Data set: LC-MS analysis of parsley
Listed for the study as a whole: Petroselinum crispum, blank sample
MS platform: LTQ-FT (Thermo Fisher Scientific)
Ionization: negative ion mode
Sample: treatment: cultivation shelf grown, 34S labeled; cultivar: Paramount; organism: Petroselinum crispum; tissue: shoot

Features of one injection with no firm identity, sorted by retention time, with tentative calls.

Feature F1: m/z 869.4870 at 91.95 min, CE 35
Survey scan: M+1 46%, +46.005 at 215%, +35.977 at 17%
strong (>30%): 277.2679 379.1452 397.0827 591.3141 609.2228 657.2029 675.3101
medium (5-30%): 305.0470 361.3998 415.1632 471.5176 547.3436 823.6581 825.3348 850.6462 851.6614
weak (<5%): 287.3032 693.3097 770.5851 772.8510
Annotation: Tentative composition C45H73O16-. Another ion of the same compound would help confirm this. Much of the strong signal is not assigned to this ion.

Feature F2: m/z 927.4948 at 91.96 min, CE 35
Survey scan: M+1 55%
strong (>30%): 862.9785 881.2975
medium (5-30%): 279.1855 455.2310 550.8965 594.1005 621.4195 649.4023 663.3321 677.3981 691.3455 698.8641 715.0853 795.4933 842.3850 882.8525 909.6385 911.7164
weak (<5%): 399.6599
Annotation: Tentative composition C47H75O18-. Much of the strong signal is not assigned to this ion.

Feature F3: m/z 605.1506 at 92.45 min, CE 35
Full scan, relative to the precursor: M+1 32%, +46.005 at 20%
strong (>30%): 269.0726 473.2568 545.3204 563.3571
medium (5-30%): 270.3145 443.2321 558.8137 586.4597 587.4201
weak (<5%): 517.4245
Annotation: Tentative composition C28H29O15-. Much of the strong signal is not assigned to this ion.

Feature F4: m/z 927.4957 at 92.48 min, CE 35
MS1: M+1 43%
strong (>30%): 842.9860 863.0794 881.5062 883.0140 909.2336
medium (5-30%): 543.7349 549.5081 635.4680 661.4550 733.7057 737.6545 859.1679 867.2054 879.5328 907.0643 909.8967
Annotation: Tentative composition C47H75O18-. This scan alone may not settle the call. Much of the strong signal is not assigned to this ion.

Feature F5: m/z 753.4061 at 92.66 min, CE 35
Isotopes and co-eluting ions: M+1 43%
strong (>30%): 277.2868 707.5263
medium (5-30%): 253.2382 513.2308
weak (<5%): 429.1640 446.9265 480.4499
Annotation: Tentative composition C39H61O14-. This scan alone may not settle the call. Much of the strong signal is not assigned to this ion.

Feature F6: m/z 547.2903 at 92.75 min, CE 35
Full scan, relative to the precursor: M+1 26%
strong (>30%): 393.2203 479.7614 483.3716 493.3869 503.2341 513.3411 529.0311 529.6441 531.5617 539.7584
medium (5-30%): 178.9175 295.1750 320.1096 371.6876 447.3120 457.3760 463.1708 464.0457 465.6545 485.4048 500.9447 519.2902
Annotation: Tentative composition C30H43O9-. This scan alone may not settle the call. Much of the strong signal is not assigned to this ion.

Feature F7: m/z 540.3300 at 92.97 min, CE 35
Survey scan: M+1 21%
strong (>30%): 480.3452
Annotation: Tentative composition C25H51NO9P-. This scan alone may not settle the call.

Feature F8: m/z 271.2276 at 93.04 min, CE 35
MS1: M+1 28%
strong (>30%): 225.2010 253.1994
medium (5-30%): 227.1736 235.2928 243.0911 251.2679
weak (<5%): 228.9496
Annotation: Tentative composition C16H31O3-. Much of the strong signal is not assigned to this ion.

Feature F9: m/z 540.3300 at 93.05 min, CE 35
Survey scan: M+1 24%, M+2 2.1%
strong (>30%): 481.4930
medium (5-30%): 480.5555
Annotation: Tentative composition C25H51NO9P-. Much of the strong signal is not assigned to this ion.

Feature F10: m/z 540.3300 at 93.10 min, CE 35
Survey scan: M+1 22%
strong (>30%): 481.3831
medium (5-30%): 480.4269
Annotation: Tentative composition C25H51NO9P-. This scan alone may not settle the call. Much of the strong signal is not assigned to this ion.

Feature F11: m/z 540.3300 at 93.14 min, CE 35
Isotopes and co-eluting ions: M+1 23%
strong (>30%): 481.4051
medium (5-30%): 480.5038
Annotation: Tentative composition C25H51NO9P-. This scan alone may not settle the call. Much of the strong signal is not assigned to this ion.

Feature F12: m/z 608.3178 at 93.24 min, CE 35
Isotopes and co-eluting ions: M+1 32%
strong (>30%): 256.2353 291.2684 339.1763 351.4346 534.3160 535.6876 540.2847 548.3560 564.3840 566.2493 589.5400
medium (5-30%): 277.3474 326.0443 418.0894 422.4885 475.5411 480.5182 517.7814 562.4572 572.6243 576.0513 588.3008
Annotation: Tentative composition C26H52NNaO11P-. Another ion of the same compound would help confirm this. Much of the strong signal is not assigned to this ion.

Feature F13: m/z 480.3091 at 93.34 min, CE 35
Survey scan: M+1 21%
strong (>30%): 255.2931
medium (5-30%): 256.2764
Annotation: Tentative composition C23H47NO7P-. This scan alone may not settle the call.
Chance of each structure for C23H48NO7P [M-H]-: CCCCCCCCCCCCCCCC(=O)OCC(O)COP(=O)(O)OCCN(C)C (0.09); CCCCCCCCCCCCCCCC(=O)OC(COCC)COP(=O)(O)OCCN (0.05); other (0.86)

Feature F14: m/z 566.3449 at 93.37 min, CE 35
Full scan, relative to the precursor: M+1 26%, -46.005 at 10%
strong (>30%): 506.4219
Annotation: Tentative composition C27H53NO9P-. This scan alone may not settle the call. Much of the strong signal is not assigned to this ion.

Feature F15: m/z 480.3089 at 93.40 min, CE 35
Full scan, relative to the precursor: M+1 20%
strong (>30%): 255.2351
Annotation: Tentative composition C23H47NO7P-.
